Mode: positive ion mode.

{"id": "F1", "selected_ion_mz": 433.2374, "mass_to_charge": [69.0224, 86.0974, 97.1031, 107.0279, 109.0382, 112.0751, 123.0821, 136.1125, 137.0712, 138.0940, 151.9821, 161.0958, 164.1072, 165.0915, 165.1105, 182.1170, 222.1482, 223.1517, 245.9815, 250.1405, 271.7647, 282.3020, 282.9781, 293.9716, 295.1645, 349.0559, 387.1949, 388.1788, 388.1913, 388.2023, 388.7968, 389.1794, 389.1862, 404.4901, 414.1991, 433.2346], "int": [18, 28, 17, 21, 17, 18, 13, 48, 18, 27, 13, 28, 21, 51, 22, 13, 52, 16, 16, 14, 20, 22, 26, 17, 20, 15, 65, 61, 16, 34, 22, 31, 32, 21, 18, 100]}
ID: Precursor loses C2H7N to 388.1788, C2H6O to 387.1949. tR 13.3 min. Collision energy 15.

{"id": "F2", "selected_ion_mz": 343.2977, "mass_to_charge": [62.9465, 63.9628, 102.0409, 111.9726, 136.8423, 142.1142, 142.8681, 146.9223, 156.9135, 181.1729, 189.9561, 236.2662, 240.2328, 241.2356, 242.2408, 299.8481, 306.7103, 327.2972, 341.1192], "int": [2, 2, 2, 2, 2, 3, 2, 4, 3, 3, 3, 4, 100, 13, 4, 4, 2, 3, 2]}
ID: Composition C19H39N2O3+; not identified further. Class: Carboxylic acids and derivatives. A better scan would help confirm this. (p = 0.98). tR 18.3 min. Collision energy 15.
Peaks: 240.2328 C15H30NO+

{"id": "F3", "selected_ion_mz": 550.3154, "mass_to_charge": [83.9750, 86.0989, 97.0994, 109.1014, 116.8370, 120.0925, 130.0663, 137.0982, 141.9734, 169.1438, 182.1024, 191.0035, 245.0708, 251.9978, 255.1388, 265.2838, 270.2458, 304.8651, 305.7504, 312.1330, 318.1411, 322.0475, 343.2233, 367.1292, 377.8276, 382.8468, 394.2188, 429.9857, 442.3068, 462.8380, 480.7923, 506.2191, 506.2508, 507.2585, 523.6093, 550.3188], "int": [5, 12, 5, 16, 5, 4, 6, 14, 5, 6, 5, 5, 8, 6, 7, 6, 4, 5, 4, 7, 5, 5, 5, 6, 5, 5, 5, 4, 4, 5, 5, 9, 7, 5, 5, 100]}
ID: Unassigned. tR 15.7 min. Collision energy 15.

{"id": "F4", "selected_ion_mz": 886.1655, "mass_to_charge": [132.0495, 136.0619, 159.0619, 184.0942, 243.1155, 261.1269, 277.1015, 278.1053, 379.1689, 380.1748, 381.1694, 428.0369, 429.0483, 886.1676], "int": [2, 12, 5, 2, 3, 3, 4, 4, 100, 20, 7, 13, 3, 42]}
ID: Likely Phenylacetyl-CoA, CC(C)(COP(=O)(O)OP(=O)(O)OCC1OC(n2cnc3c(N)ncnc32)C(O)C1OP(=O)(O)O)C(O)C(=O)NCCC(=O)NCCSC(=O)Cc1ccccc1 (C29H42N7O17P3S, [M+H]+). Class: Fatty Acyls. (p = 0.76). tR 22.1 min. Collision energy 15.
Chance of each structure for C29H42N7O17P3S [M+H]+: Phenylacetyl-CoA, CC(C)(COP(=O)(O)OP(=O)(O)OCC1OC(n2cnc3c(N)ncnc32)C(O)C1OP(=O)(O)O)C(O)C(=O)NCCC(=O)NCCSC(=O)Cc1ccccc1: 0.76 | not listed: 0.24

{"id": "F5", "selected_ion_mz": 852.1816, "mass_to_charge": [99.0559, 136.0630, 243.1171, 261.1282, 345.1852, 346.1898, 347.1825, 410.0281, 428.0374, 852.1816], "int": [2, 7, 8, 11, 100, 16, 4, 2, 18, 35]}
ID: Tentatively pentanoyl-CoA, CCCCC(=O)SCCNC(=O)CCNC(=O)C(O)C(C)(C)COP(=O)(O)OP(=O)(O)OCC1OC(n2cnc3c(N)ncnc32)C(O)C1OP(=O)(O)O or a related isomer (C26H44N7O17P3S, [M+H]+). Class: Fatty Acyls. (p = 0.53). tR 21.9 min. Collision energy 15.
Chance of each structure for C26H44N7O17P3S [M+H]+: isovaleryl-coenzyme A, CC(C)CC(=O)SCCNC(=O)CCNC(=O)C(O)C(C)(C)COP(=O)(O)OP(=O)(O)OCC1OC(n2cnc3c(N)ncnc32)C(O)C1OP(=O)(O)O: 0.29 | pentanoyl-CoA, CCCCC(=O)SCCNC(=O)CCNC(=O)C(O)C(C)(C)COP(=O)(O)OP(=O)(O)OCC1OC(n2cnc3c(N)ncnc32)C(O)C1OP(=O)(O)O: 0.14 | methylbutanoyl-CoA, CCC(C)C(=O)SCCNC(=O)CCNC(=O)C(O)C(C)(C)COP(=O)(O)OP(=O)(O)OCC1OC(n2cnc3c(N)ncnc32)C(O)C1OP(=O)(O)O: 0.11 | Pivalyl-Coenzyme A, CC(C)(C)C(=O)SCCNC(=O)CCNC(=O)C(O)C(C)(C)COP(=O)(O)OP(=O)(O)OCC1OC(n2cnc3c(N)ncnc32)C(O)C1OP(=O)(O)O: 0.03 | not listed: 0.43

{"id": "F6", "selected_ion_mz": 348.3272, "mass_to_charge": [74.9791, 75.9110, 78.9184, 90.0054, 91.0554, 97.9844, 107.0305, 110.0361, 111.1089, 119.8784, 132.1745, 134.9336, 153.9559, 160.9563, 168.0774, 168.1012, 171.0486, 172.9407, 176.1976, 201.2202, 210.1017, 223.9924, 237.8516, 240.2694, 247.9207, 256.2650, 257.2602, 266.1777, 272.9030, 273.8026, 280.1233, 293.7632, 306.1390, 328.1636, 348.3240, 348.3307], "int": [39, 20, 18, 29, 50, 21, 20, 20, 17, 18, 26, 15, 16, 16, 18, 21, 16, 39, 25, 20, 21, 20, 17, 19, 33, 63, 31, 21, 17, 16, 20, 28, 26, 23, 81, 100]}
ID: Best ion formula, uncertain: C23H42NO+. The call may need more than this one scan. Much of the strong signal is not assigned to this ion. tR 22.0 min. Collision energy 15.

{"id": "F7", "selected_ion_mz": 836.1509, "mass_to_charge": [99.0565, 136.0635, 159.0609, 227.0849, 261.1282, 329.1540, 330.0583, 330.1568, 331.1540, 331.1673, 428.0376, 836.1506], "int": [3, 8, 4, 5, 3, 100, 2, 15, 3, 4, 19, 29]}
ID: Tentatively methacrylyl-CoA, C=C(C)C(=O)SCCNC(=O)CCNC(=O)C(O)C(C)(C)COP(=O)(O)OP(=O)(O)OCC1OC(n2cnc3c(N)ncnc32)C(O)C1OP(=O)(O)O or a related isomer (C25H40N7O17P3S, [M+H]+). Class: Fatty Acyls. (p = 0.53). tR 20.8 min. Collision energy 15.
Chance of each structure for C25H40N7O17P3S [M+H]+: methacrylyl-CoA, C=C(C)C(=O)SCCNC(=O)CCNC(=O)C(O)C(C)(C)COP(=O)(O)OP(=O)(O)OCC1OC(n2cnc3c(N)ncnc32)C(O)C1OP(=O)(O)O: 0.28 | 2,3-butenoyl CoA, CC=CC(=O)SCCNC(=O)CCNC(=O)C(O)C(C)(C)COP(=O)(O)OP(=O)(O)OCC1OC(n2cnc3c(N)ncnc32)C(O)C1OP(=O)(O)O: 0.27 | Cyclopropanecarboxyl-CoA, CC(C)(COP(=O)(O)OP(=O)(O)OCC1OC(n2cnc3c(N)ncnc32)C(O)C1OP(=O)(O)O)C(O)C(=O)NCCC(=O)NCCSC(=O)C1CC1: 0.13 | CC=CC(=O)SCCNC(=O)CCNC(=O)C(O)C(C)(C)COP(=O)(O)OP(=O)(O)OCC1OC(N2CNc3c(N)ncnc32)C2OOP(=O)(O)OC12: 0.04 | not listed: 0.28

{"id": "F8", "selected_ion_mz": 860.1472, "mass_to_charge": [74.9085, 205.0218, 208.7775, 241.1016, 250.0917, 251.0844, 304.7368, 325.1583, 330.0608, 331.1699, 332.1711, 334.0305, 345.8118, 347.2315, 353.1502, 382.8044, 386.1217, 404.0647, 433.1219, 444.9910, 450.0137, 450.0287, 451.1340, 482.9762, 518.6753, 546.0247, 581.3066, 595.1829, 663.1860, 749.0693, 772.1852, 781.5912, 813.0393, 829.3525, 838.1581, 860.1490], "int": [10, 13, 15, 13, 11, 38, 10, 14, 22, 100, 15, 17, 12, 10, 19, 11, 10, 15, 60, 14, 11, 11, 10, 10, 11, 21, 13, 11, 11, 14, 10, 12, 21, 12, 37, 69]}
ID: C25H42N7NaO17P3S+; most likely C25H42N7O17P3S as [M+Na]+. No structure assigned. Class: Fatty Acyls. (p = 0.76). tR 21.1 min. Collision energy 15.
Chance of each structure for C25H42N7O17P3S [M+Na]+: butanoyl-CoA, CCCC(=O)SCCNC(=O)CCNC(=O)C(O)C(C)(C)COP(=O)(O)OP(=O)(O)OCC1OC(n2cnc3c(N)ncnc32)C(O)C1OP(=O)(O)O: 0.18 | Isobutyryl coenzyme A, CC(C)C(=O)SCCNC(=O)CCNC(=O)C(O)C(C)(C)COP(=O)(O)OP(=O)(O)OCC1OC(n2cnc3c(N)ncnc32)C(O)C1OP(=O)(O)O: 0.12 | CC(=O)CCSCCNC(=O)CCNC(=O)C(O)C(C)(C)COP(=O)(O)OP(=O)(O)OCC1OC(n2cnc3c(N)ncnc32)C(O)C1OP(=O)(O)O: 0.05 | not listed: 0.65

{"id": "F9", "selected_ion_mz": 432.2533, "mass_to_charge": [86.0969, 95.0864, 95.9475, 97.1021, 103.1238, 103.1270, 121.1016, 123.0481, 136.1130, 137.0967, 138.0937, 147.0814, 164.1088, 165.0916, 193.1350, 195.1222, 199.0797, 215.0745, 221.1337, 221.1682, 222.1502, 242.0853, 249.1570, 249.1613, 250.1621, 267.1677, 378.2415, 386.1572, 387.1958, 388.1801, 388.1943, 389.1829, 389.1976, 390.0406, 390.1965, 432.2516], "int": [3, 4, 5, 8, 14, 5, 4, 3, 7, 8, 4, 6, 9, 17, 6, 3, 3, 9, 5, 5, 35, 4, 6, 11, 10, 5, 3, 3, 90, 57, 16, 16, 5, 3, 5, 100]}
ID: Precursor loses C2H7N to 387.1958. tR 14.5 min. Collision energy 15.

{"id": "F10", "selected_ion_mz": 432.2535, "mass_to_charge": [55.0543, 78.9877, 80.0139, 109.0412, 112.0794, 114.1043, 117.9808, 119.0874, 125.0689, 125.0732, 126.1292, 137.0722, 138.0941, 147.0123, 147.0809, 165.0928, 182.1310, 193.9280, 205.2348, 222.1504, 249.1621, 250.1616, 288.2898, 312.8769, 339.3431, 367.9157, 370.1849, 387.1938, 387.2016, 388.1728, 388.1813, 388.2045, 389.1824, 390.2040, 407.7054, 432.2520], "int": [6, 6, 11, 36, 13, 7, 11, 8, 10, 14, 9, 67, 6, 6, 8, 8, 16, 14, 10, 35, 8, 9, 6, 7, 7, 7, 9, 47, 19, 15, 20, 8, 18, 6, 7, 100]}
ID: Precursor loses C2H7N to 387.1938. tR 15.9 min. Collision energy 15.

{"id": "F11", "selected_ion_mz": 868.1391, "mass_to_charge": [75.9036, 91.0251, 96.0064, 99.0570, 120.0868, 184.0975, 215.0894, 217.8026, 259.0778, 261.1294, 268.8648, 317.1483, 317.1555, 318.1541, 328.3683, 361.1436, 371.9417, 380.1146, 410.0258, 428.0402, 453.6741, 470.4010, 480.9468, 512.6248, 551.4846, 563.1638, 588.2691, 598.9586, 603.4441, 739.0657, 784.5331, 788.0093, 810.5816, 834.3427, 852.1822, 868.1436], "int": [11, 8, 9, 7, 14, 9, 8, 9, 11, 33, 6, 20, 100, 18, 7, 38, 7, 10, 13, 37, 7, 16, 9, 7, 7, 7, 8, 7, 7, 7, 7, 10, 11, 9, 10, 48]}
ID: Likely Succinyl-CoA, CC(C)(COP(=O)(O)OP(=O)(O)OCC1OC(n2cnc3c(N)ncnc32)C(O)C1OP(=O)(O)O)C(O)C(=O)NCCC(=O)NCCSC(=O)CCC(=O)O or a close isomer (C25H40N7O19P3S, [M+H]+). Class: Fatty Acyls. (p = 0.89). tR 21.8 min. Collision energy 15.
Chance of each structure for C25H40N7O19P3S [M+H]+: Succinyl-CoA, CC(C)(COP(=O)(O)OP(=O)(O)OCC1OC(n2cnc3c(N)ncnc32)C(O)C1OP(=O)(O)O)C(O)C(=O)NCCC(=O)NCCSC(=O)CCC(=O)O: 0.38 | Methylmalonyl-CoA, CC(C(=O)O)C(=O)SCCNC(=O)CCNC(=O)C(O)C(C)(C)COP(=O)(O)OP(=O)(O)OCC1OC(n2cnc3c(N)ncnc32)C(O)C1OP(=O)(O)O: 0.13 | malonyl-CoA methyl ester, COC(=O)CC(=O)SCCNC(=O)CCNC(=O)C(O)C(C)(C)COP(=O)(O)OP(=O)(O)OCC1OC(n2cnc3c(N)ncnc32)C(O)C1OP(=O)(O)O: 0.04 | not listed: 0.45

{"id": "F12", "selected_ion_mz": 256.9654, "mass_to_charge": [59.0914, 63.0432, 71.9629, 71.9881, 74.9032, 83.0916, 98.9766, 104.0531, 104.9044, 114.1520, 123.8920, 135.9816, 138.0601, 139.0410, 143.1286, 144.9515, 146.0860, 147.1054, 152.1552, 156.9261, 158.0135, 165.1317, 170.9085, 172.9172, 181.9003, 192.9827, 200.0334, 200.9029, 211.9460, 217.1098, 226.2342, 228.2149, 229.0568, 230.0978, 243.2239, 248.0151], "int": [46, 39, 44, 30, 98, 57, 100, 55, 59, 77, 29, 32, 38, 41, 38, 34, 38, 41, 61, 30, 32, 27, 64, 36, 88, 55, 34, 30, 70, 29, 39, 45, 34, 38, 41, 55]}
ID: Precursor loses C4H8 to 200.9029. tR 17.9 min. Collision energy 15.

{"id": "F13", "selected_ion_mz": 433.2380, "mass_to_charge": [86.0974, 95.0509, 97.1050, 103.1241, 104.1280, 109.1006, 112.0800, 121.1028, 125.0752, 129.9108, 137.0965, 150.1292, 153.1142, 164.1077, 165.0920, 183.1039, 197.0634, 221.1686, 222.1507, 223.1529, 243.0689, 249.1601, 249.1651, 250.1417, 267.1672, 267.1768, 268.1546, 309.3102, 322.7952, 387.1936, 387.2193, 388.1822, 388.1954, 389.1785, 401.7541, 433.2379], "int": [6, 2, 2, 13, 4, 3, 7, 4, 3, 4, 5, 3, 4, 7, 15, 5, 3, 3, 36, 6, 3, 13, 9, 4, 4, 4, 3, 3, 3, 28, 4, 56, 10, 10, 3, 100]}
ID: Precursor loses C2H7N to 388.1822, C2H6O to 387.1936. tR 14.0 min. Collision energy 15.

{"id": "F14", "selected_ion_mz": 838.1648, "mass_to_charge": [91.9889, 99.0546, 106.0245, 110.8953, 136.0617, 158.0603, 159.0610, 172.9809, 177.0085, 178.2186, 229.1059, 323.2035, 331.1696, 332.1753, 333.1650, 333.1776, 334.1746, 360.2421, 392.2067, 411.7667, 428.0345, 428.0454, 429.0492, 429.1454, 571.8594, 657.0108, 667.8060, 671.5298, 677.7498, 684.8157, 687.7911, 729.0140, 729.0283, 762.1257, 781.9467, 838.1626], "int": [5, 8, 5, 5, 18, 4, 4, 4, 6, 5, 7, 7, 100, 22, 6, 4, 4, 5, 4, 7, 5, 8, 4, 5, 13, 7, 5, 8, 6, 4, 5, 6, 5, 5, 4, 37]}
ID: C25H43N7O17P3S+; most likely C25H42N7O17P3S as [M+H]+. No structure assigned. (p = 0.95). tR 21.8 min. Collision energy 15.
Peaks: 838.1626 C25H43N7O17P3S+ (precursor) | 99.0546 C4H7N2O+
Chance of each structure for C25H42N7O17P3S [M+H]+: butanoyl-CoA, CCCC(=O)SCCNC(=O)CCNC(=O)C(O)C(C)(C)COP(=O)(O)OP(=O)(O)OCC1OC(n2cnc3c(N)ncnc32)C(O)C1OP(=O)(O)O: 0.30 | Isobutyryl coenzyme A, CC(C)C(=O)SCCNC(=O)CCNC(=O)C(O)C(C)(C)COP(=O)(O)OP(=O)(O)OCC1OC(n2cnc3c(N)ncnc32)C(O)C1OP(=O)(O)O: 0.16 | CC(=O)CCSCCNC(=O)CCNC(=O)C(O)C(C)(C)COP(=O)(O)OP(=O)(O)OCC1OC(n2cnc3c(N)ncnc32)C(O)C1OP(=O)(O)O: 0.13 | CC(C)(COP(=O)(O)OP(=O)(O)OCC1OC(n2cnc3c(N)ncnc32)C(O)C1OP(=O)(O)O)C(O)C(=O)NCCC(=O)NCCSCC=CCO: 0.03 | not listed: 0.38

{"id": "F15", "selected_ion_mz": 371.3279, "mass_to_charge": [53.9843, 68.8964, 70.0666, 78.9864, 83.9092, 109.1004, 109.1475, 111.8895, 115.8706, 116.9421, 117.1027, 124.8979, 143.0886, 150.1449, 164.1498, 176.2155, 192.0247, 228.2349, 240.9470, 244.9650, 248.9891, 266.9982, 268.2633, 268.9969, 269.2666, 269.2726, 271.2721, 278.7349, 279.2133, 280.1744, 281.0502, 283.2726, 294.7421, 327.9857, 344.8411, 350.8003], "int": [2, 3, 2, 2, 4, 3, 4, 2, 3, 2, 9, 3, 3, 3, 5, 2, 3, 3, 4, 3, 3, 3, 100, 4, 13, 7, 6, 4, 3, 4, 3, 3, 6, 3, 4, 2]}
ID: Best ion formula, uncertain: C21H43N2O3+. A better scan would help confirm this. (p = 0.78). tR 20.0 min. Collision energy 15.
Peaks: 271.2721 C16H35N2O+ | 268.2633 C17H34NO+ | 117.1027 C5H13N2O+

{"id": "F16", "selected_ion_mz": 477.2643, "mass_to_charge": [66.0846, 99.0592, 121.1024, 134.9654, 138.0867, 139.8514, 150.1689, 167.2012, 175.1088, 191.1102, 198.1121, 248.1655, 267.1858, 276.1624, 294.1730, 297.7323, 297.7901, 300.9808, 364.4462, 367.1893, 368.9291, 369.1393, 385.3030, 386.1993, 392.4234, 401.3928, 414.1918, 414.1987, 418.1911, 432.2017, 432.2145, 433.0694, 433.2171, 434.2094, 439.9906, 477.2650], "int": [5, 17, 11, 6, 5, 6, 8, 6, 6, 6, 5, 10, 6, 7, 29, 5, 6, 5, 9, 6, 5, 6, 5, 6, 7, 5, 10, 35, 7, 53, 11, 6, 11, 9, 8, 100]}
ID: Precursor loses C3H9N to 418.1911, C3H9NO2 to 386.1993. tR 13.3 min. Collision energy 15.

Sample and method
Instrument: Waters SYNAPT G2-S
